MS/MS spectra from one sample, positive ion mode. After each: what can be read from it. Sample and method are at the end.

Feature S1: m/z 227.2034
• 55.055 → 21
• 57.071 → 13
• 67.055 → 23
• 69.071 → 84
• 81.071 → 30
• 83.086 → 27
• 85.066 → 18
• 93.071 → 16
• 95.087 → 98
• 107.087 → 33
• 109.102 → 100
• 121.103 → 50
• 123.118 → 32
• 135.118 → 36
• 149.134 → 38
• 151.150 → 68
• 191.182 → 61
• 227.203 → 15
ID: Losses from the precursor: 2 H2O to 191.182. By mass alone: 123.118 C9H15+, 109.102 C8H13+, 95.087 C7H11+, 85.066 C5H9O+, 83.086 C6H11+, 81.071 C6H9+, 69.071 C5H9+, 67.055 C5H7+, 57.071 C4H9+, 55.055 C4H7+. Observed at 6.9 min.

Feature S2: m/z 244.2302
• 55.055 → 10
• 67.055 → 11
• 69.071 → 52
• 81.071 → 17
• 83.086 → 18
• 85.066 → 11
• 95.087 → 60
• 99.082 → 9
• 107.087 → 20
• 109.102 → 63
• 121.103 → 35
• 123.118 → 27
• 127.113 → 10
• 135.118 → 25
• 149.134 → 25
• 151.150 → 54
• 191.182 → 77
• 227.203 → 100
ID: Losses from the precursor: NH3 to 227.203. By mass alone: 99.082 C6H11O+, 85.066 C5H9O+. Observed at 6.9 min.

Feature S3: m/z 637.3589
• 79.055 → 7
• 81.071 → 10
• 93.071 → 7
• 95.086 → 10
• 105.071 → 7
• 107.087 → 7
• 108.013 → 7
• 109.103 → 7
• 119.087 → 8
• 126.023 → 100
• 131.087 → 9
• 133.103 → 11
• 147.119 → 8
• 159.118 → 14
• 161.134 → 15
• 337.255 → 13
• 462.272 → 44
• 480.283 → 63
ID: Tentative composition C33H53N2O8S+. This scan alone may not settle the call. (p = 0.68). Observed at 6.9 min.
Annotated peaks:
79.055: C6H7+
81.071: C6H9+
93.071: C7H9+
95.086: C7H11+
105.071: C8H9+
107.087: C8H11+
108.013: C2H6NO2S+
109.103: C8H13+
119.087: C9H11+
126.023: C2H8NO3S+

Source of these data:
Organism or sample type: Mus musculus
Mass spectrometer: Q Exactive
Project: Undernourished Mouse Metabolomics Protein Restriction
